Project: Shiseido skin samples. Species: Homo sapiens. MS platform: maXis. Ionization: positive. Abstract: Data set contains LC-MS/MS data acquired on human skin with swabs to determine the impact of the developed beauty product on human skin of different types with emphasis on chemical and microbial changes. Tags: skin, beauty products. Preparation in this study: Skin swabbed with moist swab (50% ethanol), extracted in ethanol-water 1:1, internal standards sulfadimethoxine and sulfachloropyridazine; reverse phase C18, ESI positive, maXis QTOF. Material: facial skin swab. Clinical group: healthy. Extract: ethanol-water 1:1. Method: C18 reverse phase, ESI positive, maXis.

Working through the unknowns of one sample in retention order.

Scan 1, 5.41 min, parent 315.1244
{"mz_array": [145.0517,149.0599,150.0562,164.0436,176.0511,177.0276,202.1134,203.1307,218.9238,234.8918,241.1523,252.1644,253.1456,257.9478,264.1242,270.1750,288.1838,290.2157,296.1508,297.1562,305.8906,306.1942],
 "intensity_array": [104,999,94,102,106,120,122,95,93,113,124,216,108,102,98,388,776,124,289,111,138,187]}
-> Ion formula probably C18H19O5+. A better scan would help confirm this.

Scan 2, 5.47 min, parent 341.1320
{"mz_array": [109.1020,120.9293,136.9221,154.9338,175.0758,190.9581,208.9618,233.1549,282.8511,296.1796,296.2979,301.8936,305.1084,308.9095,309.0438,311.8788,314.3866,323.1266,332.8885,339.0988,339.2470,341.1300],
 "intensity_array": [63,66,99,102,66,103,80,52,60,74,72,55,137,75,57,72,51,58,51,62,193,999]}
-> Mass differences fit 2 H2O to 305.1084.

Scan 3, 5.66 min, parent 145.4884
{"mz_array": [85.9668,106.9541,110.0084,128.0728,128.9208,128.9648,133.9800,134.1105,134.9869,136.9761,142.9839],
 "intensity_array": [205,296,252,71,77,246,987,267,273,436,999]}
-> Likely inorganic or metal-containing ion. A better scan would help confirm this. (p = 0.55)

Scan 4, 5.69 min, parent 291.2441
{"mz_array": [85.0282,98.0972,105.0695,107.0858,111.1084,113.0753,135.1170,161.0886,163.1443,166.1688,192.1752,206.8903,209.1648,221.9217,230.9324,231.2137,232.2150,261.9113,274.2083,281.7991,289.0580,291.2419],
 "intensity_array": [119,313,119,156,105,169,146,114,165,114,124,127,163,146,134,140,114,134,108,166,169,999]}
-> Unknown.

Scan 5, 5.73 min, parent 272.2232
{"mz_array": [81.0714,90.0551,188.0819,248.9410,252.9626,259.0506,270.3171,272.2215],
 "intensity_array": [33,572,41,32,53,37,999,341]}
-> The ion is C15H30NO3+.

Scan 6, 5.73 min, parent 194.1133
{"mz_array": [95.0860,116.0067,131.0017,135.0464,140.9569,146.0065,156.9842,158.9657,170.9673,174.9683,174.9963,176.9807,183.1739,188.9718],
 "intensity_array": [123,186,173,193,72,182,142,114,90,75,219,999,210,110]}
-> Likely inorganic or metal-containing ion. A better scan would help confirm this. (p = 0.78)

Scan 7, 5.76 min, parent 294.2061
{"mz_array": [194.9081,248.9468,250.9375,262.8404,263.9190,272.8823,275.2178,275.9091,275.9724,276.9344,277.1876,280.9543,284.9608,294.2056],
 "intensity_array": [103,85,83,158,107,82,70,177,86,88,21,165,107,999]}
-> The ion is C15H29NNaO3+. This ion alone may not settle the call.

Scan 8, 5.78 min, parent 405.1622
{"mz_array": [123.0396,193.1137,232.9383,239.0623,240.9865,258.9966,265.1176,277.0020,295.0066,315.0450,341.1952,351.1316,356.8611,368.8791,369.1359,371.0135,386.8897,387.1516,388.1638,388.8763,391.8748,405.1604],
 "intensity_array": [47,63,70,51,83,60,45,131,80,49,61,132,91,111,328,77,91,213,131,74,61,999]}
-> Mass differences fit H2O to 387.1516, 3 H2O to 351.1316.

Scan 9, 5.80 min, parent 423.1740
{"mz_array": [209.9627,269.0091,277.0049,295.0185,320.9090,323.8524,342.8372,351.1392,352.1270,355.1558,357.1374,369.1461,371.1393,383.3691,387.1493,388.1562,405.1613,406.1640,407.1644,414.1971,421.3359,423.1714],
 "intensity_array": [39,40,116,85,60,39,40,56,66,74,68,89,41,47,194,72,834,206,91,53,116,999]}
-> Mass differences fit H2O to 405.1613, 2 H2O to 387.1493.

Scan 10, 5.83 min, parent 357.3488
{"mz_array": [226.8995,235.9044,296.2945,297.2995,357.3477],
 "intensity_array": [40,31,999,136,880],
 "assignment": ["","","C19H38NO+","","C21H45N2O2+ precursor"]}
-> Ion C21H45N2O2+, likely [M+H]+ of C21H44N2O2; structure open. A better scan would help confirm this. (p = 0.86).
Chance of each structure for C21H44N2O2 [M+H]+: 3-(hexadecanoylamino)-N,N-dimethylpropan-1-amine oxide, CCCCCCCCCCCCCCCC(=O)NCCC[N+](C)(C)[O-]: 0.39 | something else: 0.61

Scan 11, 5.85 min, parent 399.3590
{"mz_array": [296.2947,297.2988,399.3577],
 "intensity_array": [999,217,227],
 "assignment": ["C19H38NO+","","C23H47N2O3+ precursor"]}
-> Likely pendecamaine, CCCCCCCCCCCCCCCC(=O)NCCC[N+](C)(C)CC(=O)[O-] or a close isomer (C23H46N2O3, [M+H]+). A better scan would help confirm this. (p = 0.76).
Chance of each structure for C23H46N2O3 [M+H]+: pendecamaine, CCCCCCCCCCCCCCCC(=O)NCCC[N+](C)(C)CC(=O)[O-]: 0.76 | something else: 0.24

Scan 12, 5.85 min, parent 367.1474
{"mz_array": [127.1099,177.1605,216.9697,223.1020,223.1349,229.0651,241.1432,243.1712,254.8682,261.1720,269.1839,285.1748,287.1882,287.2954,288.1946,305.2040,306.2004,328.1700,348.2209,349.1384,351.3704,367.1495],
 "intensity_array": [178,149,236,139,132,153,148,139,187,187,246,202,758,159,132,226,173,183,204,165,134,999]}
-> Mass differences fit H2O to 349.1384, SO3 to 287.1882.

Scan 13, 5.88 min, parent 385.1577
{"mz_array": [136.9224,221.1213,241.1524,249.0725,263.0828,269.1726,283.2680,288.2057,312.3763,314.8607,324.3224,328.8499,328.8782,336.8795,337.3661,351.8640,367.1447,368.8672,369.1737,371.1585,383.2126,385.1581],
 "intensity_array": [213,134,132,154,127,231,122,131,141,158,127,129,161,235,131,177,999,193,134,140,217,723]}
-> Ranked ion formulas (unconfirmed): C21H25N2O3S+ (score 0.13, explains 33%). Mass differences fit H2O to 367.1447.

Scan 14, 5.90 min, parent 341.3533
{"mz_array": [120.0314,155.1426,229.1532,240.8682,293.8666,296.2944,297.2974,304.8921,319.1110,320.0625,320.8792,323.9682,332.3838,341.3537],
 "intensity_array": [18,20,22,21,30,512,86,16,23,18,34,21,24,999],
 "assignment": ["","","","","","C19H38NO+","","","","","","","","C21H45N2O+ precursor"]}
-> Ion formula probably C21H45N2O+. A better scan would help confirm this. (p = 0.84).
Chance of each structure for C21H44N2O [M+H]+: N-[3-(dimethylamino)propyl]hexadecanamide, CCCCCCCCCCCCCCCC(=O)NCCCN(C)C: 0.29 | N-[2-(dimethylamino)ethyl]heptadecanamide, CCCCCCCCCCCCCCCCC(=O)NCCN(C)C: 0.10 | N-[2-(dimethylamino)ethyl]-N-methylhexadecanamide, CCCCCCCCCCCCCCCC(=O)N(C)CCN(C)C: 0.04 | something else: 0.57

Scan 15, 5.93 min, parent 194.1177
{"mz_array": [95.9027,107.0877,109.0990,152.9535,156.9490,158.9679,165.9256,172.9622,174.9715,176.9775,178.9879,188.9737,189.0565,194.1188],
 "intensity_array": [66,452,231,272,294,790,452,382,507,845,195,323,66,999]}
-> Ion formula probably C11H16NO2+. A better scan would help confirm this. Much of the strong signal is not assigned to this ion.

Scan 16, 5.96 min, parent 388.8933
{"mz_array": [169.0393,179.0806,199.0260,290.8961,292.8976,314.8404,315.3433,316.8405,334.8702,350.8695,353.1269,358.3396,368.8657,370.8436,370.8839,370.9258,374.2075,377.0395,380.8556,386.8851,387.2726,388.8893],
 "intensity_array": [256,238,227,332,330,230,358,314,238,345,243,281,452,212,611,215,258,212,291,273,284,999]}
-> Mass differences fit H2O to 370.8839.

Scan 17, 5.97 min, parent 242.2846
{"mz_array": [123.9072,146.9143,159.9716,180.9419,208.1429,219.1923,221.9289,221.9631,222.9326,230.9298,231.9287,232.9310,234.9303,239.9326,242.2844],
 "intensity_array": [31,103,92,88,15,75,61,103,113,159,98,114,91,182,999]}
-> Ion formula probably C16H36N+.

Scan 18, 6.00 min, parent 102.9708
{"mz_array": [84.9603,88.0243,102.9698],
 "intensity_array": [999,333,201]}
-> Likely inorganic or metal-containing ion. A better scan would help confirm this. (p = 0.78)

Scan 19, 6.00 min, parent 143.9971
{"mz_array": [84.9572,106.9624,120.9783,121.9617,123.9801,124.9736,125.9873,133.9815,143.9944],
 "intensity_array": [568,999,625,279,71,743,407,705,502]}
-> Likely inorganic or metal-containing ion. (p = 0.80)

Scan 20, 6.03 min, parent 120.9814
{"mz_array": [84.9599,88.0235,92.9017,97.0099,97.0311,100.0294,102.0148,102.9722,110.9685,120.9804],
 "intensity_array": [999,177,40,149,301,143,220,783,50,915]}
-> Likely inorganic or metal-containing ion. A better scan would help confirm this. (p = 0.72)

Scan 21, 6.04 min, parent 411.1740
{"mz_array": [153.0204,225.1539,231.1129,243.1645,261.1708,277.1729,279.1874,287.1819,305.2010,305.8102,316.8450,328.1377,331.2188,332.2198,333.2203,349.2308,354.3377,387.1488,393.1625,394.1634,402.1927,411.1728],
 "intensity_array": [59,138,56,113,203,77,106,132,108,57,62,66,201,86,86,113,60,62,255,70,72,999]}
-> Ranked ion formulas (unconfirmed): C23H27N2O3S+ (score 0.25, explains 62%). Mass differences fit H2O to 393.1625, SO3 to 331.2188, C6H12O6 to 231.1129.

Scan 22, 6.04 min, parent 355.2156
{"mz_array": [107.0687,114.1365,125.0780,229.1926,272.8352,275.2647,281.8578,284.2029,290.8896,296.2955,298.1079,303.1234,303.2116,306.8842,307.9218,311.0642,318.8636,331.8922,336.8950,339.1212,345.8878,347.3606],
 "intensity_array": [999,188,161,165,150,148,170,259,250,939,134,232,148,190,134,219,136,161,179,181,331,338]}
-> Ion formula probably C16H35O6S+. A better scan would help confirm this. Much of the strong signal is not assigned to this ion.
